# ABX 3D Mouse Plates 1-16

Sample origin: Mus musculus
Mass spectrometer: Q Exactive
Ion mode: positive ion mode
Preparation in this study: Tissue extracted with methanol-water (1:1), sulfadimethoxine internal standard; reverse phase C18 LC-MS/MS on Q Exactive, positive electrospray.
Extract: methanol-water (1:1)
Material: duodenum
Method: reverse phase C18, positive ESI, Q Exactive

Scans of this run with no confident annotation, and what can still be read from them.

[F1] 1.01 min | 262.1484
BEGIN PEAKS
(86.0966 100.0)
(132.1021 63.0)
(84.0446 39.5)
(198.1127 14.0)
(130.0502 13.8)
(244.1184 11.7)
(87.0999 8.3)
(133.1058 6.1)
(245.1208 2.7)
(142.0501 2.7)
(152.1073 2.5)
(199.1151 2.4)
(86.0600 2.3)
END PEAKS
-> [M+H]+ of C11H20N2O5; a weak lead is gamma-Glutamylleucine, CC(C)CC(NC(=O)CCC(N)C(=O)O)C(=O)O or something close to it. Likely class: Carboxylic acids and derivatives. What was isolated is the M+1 isotope of that ion.

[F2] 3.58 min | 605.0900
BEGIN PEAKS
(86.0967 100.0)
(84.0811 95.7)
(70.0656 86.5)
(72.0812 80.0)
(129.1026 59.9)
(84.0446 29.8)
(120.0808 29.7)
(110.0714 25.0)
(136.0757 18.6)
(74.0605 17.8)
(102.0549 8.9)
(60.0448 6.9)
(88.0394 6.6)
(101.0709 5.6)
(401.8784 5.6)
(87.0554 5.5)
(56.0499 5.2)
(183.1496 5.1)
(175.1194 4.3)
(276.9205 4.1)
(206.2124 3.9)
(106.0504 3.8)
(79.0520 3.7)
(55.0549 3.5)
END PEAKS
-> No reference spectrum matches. Formula: undetermined. Small ions: 129.1026 C6H13N2O+, 120.0808 C8H10N+, 110.0714 C5H8N3+, 102.0549 C4H8NO2+, 101.0709 C4H9N2O+, 88.0394 C3H6NO2+, 87.0554 C3H7N2O+, 86.0967 C5H12N+, 84.0811 C5H10N+, 84.0446 C4H6NO+, 74.0605 C3H8NO+, 72.0812 C4H10N+, 70.0656 C4H8N+, 60.0448 C2H6NO+, 56.0499 C3H6N+.

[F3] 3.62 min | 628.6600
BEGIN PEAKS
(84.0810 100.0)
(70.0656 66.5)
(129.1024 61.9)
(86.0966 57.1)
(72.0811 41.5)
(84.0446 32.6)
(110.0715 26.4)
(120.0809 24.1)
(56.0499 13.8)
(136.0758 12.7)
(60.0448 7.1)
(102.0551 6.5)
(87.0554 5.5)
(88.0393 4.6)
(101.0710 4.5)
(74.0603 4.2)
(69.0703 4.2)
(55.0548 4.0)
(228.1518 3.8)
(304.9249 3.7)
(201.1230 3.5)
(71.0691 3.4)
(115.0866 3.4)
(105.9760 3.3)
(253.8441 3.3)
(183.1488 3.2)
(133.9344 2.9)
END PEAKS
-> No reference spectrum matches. Formula: undetermined. Small ions: 136.0758 C8H10NO+, 129.1024 C6H13N2O+, 120.0809 C8H10N+, 110.0715 C5H8N3+, 102.0551 C4H8NO2+, 87.0554 C3H7N2O+, 86.0966 C5H12N+, 84.0810 C5H10N+, 84.0446 C4H6NO+, 72.0811 C4H10N+, 70.0656 C4H8N+, 60.0448 C2H6NO+, 56.0499 C3H6N+.

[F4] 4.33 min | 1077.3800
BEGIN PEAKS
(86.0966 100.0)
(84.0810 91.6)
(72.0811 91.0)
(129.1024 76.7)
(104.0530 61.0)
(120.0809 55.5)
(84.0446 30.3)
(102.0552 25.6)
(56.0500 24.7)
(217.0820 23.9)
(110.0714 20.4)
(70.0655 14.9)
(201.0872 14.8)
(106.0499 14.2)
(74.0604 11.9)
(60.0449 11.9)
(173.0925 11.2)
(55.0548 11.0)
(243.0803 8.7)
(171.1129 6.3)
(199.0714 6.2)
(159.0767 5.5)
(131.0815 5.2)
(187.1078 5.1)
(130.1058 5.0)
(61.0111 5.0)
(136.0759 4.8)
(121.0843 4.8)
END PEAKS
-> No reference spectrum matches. Formula: undetermined. Small ions: 173.0925 C7H13N2O3+, 159.0767 C6H11N2O3+, 131.0815 C5H11N2O2+, 129.1024 C6H13N2O+, 120.0809 C8H10N+, 110.0714 C5H8N3+, 106.0499 C3H8NO3+, 102.0552 C4H8NO2+, 86.0966 C5H12N+, 84.0810 C5H10N+, 84.0446 C4H6NO+, 74.0604 C3H8NO+, 72.0811 C4H10N+, 70.0655 C4H8N+, 60.0449 C2H6NO+, 56.0500 C3H6N+, 55.0548 C4H7+.

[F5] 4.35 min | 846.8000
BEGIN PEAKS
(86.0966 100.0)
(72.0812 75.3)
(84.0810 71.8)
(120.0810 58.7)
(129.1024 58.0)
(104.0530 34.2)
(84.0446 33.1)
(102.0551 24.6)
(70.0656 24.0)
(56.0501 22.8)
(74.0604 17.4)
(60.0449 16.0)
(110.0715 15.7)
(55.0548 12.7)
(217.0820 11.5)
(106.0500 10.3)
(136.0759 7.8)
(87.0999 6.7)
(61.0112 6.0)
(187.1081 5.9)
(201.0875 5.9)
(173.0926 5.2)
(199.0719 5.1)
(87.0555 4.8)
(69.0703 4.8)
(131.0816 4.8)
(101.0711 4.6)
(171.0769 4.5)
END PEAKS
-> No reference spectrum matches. Formula: undetermined. Small ions: 173.0926 C7H13N2O3+, 136.0759 C8H10NO+, 129.1024 C6H13N2O+, 120.0810 C8H10N+, 110.0715 C5H8N3+, 106.0500 C3H8NO3+, 102.0551 C4H8NO2+, 86.0966 C5H12N+, 84.0810 C5H10N+, 84.0446 C4H6NO+, 74.0604 C3H8NO+, 72.0812 C4H10N+, 70.0656 C4H8N+, 60.0449 C2H6NO+, 56.0501 C3H6N+, 55.0548 C4H7+.

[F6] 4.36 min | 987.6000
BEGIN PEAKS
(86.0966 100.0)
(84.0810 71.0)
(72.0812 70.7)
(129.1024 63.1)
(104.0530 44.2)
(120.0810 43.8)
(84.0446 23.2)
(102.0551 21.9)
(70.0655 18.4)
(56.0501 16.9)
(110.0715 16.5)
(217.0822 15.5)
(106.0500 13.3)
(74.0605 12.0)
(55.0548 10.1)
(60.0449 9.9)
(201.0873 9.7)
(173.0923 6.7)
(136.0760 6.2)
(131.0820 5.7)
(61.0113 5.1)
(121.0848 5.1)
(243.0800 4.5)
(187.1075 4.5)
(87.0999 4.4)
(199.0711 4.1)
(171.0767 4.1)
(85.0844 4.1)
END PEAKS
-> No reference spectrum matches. Formula: undetermined. Small ions: 173.0923 C7H13N2O3+, 136.0760 C8H10NO+, 131.0820 C5H11N2O2+, 129.1024 C6H13N2O+, 120.0810 C8H10N+, 110.0715 C5H8N3+, 106.0500 C3H8NO3+, 102.0551 C4H8NO2+, 86.0966 C5H12N+, 84.0810 C5H10N+, 84.0446 C4H6NO+, 74.0605 C3H8NO+, 72.0812 C4H10N+, 70.0655 C4H8N+, 60.0449 C2H6NO+, 56.0501 C3H6N+, 55.0548 C4H7+.

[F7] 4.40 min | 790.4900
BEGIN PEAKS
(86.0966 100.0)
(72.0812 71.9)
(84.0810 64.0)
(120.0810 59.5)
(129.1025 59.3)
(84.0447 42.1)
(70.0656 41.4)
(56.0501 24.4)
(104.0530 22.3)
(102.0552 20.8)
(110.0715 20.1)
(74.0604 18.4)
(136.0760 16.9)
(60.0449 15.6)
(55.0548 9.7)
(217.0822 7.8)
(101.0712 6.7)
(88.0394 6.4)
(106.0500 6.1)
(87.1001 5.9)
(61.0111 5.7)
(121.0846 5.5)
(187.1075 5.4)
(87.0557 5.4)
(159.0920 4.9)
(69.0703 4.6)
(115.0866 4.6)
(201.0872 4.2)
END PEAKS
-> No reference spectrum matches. Formula: undetermined. Small ions: 136.0760 C8H10NO+, 129.1025 C6H13N2O+, 120.0810 C8H10N+, 110.0715 C5H8N3+, 106.0500 C3H8NO3+, 102.0552 C4H8NO2+, 101.0712 C4H9N2O+, 88.0394 C3H6NO2+, 87.0557 C3H7N2O+, 86.0966 C5H12N+, 84.0810 C5H10N+, 84.0447 C4H6NO+, 74.0604 C3H8NO+, 72.0812 C4H10N+, 70.0656 C4H8N+, 60.0449 C2H6NO+, 56.0501 C3H6N+, 55.0548 C4H7+.

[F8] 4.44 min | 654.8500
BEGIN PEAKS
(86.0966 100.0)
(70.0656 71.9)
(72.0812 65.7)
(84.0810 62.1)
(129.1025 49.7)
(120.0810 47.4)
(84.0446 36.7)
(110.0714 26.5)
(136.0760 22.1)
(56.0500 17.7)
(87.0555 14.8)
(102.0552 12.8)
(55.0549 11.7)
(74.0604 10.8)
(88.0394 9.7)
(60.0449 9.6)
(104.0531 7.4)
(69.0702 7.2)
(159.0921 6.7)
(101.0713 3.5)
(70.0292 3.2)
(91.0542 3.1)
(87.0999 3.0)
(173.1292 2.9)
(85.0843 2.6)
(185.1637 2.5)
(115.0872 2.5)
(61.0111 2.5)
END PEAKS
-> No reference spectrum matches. Formula: undetermined. Small ions: 159.0921 C10H11N2+, 136.0760 C8H10NO+, 129.1025 C6H13N2O+, 120.0810 C8H10N+, 110.0714 C5H8N3+, 102.0552 C4H8NO2+, 88.0394 C3H6NO2+, 87.0555 C3H7N2O+, 86.0966 C5H12N+, 84.0810 C5H10N+, 84.0446 C4H6NO+, 74.0604 C3H8NO+, 72.0812 C4H10N+, 70.0656 C4H8N+, 69.0702 C5H9+, 60.0449 C2H6NO+, 56.0500 C3H6N+, 55.0549 C4H7+.
